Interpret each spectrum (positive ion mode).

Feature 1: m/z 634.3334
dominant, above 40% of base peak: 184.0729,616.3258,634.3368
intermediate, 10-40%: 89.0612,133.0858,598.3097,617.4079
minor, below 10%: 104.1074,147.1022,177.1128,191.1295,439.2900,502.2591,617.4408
Likely formula C30H52NO11P ([M+H]+, ion C30H53NO11P+). Estimated probability 0.86. RT = 235 s.
Structure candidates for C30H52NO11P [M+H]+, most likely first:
  CCCCCC(O)C=CC1C(O)CC(=O)C1CC=CCCCC(=O)OCC(COP(=O)([O-])OCC[N+](C)(C)C)OC(C)=O (0.04)
  CCCCCC(O)C=CC1C(O)CC(=O)C1CC=CCCCC(=O)OC(COC(C)=O)COP(=O)([O-])OCC[N+](C)(C)C (0.03)
  not listed (0.93)
Peak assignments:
  89.0612: C4H9O2+
  104.1074: C5H14NO+
  133.0858: C6H13O3+
  147.1022: C7H15O3+
  177.1128: C8H17O4+
  184.0729: C5H15NO4P+
  191.1295: C9H19O4+
  502.2591: C24H41NO8P+
  616.3258: C30H51NO10P+ (H2O lost)
  634.3368: precursor

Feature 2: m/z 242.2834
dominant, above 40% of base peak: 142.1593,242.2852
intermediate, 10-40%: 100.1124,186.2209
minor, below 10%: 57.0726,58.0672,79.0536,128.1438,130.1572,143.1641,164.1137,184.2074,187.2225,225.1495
Ion formula C16H36N+; adduct and structure open. Class: Organonitrogen compounds. This scan alone may not settle the call. Estimated probability 0.98. RT = 229 s.
Peak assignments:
  100.1124: C6H14N+
  128.1438: C8H18N+
  142.1593: C9H20N+
  184.2074: C12H26N+ (C4H10 lost)
  242.2852: precursor

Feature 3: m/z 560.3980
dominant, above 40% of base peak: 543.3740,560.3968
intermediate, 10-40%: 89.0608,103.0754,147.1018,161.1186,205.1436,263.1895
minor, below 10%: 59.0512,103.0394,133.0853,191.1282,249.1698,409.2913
Losses from the precursor: NH3 to 543.3740. Fragments with one fitting formula: 103.0394 C4H7O3+, 89.0608 C4H9O2+. Commonly read as 89.0608 (polyethylene glycol unit), though other structures fit. Formula: undetermined. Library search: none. RT = 244 s

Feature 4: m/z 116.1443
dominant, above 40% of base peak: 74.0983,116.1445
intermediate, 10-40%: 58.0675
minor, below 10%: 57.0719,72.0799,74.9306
Tentative composition C7H18N+. Much of the strong signal is not assigned to this ion. RT = 227 s

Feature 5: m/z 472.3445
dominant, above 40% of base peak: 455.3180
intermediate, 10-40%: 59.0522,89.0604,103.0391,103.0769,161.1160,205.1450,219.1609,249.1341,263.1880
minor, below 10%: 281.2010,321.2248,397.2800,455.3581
Fragments with one fitting formula: 103.0769 C5H11O2+, 103.0391 C4H7O3+, 89.0604 C4H9O2+. Formula: undetermined. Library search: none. RT = 245 s

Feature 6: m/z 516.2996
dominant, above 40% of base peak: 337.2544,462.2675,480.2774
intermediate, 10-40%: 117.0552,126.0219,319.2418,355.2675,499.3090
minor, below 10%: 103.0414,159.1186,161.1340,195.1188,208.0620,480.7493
[M+H]+ of C26H45NO7S; a weak lead is taurohyocholic acid, CC(CCC(=O)NCCS(=O)(=O)O)C1CCC2C3C(O)C(O)C4CC(O)CCC4(C)C3CCC12C or something close to it. Class: Steroids and steroid derivatives. Estimated probability 0.60. RT = 228 s.
Structure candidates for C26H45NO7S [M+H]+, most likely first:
  taurohyocholic acid, CC(CCC(=O)NCCS(=O)(=O)O)C1CCC2C3C(O)C(O)C4CC(O)CCC4(C)C3CCC12C (0.26)
  CC(CCC(=O)NCCS(=O)(=O)O)C1CCC2C3(O)CCC4CC(O)CCC4(C)C3CC(O)C12C (0.09)
  not listed (0.65)
Peak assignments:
  117.0552: C5H9O3+
  126.0219: C2H8NO3S+
  159.1186: C12H15+
  161.1340: C12H17+
  195.1188: C15H15+
  208.0620: C10H10NO4+
  319.2418: C24H31+
  337.2544: C24H33O+
  462.2675: C26H40NO4S+ (3 H2O lost)
  480.2774: C26H42NO5S+ (2 H2O lost)

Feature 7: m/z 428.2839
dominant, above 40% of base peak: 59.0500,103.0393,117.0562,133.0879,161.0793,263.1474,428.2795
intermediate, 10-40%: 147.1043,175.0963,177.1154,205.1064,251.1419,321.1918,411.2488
Fragments with one fitting formula: 103.0393 C4H7O3+, 59.0500 C3H7O+. Formula: undetermined. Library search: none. RT = 234 s

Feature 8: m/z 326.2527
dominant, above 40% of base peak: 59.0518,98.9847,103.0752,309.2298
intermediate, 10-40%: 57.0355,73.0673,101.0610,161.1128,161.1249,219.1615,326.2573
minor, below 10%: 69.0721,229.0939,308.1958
Tentative composition C15H36NO6+. This scan alone may not settle the call. Much of the strong signal is not assigned to this ion. RT = 228 s

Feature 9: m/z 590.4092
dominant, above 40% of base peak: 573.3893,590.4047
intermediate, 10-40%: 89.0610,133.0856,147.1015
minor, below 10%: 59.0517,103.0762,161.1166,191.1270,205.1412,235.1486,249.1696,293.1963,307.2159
Losses from the precursor: NH3 to 573.3893. Fragments with one fitting formula: 89.0610 C4H9O2+. Commonly read as 89.0610 (polyethylene glycol unit), though other structures fit. Formula: undetermined. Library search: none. RT = 227 s

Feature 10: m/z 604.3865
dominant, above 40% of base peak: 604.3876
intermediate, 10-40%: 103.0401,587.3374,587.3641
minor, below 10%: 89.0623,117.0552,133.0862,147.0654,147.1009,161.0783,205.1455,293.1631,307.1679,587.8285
Tentative composition C27H58NO13+. Estimated probability 0.59. RT = 232 s.
Peak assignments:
  103.0401: C4H7O3+
  117.0552: C5H9O3+
  133.0862: C6H13O3+
  147.0654: C6H11O4+
  205.1455: C10H21O4+
  587.3641: C27H55O13+ (NH3 lost)
  604.3876: precursor

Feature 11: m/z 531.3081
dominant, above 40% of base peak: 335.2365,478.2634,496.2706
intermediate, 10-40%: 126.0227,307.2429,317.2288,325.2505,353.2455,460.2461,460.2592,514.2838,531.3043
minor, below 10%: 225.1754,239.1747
Tentative composition C26H47N2O7S+. Class: Steroids and steroid derivatives. Estimated probability 0.78. RT = 237 s.
Peak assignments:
  126.0227: C2H8NO3S+
  239.1747: C13H23N2O2+
  325.2505: C18H33N2O3+
  478.2634: C26H40NO5S+ (2 H2O + NH3 lost)
  514.2838: C26H44NO7S+ (NH3 lost)

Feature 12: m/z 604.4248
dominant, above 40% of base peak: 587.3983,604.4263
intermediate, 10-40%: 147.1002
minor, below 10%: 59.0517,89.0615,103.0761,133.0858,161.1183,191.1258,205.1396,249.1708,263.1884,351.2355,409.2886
Fragments with one fitting formula: 89.0615 C4H9O2+. Commonly read as 89.0615 (polyethylene glycol unit), though other structures fit. Formula: undetermined. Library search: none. RT = 246 s

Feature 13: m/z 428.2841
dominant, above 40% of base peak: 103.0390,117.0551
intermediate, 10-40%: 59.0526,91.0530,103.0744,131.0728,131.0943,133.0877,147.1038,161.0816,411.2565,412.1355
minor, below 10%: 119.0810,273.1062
Fragments with one fitting formula: 119.0810 C4H11N2O2+, 117.0551 C5H9O3+, 103.0390 C4H7O3+. Formula: undetermined. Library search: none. RT = 229 s

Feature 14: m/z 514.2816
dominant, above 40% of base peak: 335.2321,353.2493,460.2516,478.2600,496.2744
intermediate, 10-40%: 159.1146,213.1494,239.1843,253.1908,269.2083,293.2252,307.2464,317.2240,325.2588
Likely formula C26H43NO7S ([M+H]+, ion C26H44NO7S+). Estimated probability 0.82. RT = 235 s.
Structure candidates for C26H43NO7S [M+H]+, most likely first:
  CC(=CCC(=O)NCCS(=O)(=O)O)C1CCC2C3C(O)C(O)C4CC(O)CCC4(C)C3CCC12C (in silico) (0.11)
  not listed (0.89)
Peak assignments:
  213.1494: C12H21O3+
  239.1843: C15H27S+
  307.2464: C20H35S+
  325.2588: C20H37OS+
  353.2493: C24H33O2+
  460.2516: C26H38NO4S+ (3 H2O lost)
  496.2744: C26H42NO6S+ (H2O lost)

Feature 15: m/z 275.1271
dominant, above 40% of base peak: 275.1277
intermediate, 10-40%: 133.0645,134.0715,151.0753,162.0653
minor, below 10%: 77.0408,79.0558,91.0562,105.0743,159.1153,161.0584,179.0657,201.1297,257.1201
Ion formula C16H19O4+; adduct and structure open. This scan alone may not settle the call. RT = 231 s

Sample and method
Source: Homo sapiens
MS platform: Q-Tof Premier
Study design: Serum metabolomics of human samples analysed by LC-MS on a Q-Tof Premier.
This injection: material: serum; method: Q-Tof Premier
Title: serum metabolomics
Accession: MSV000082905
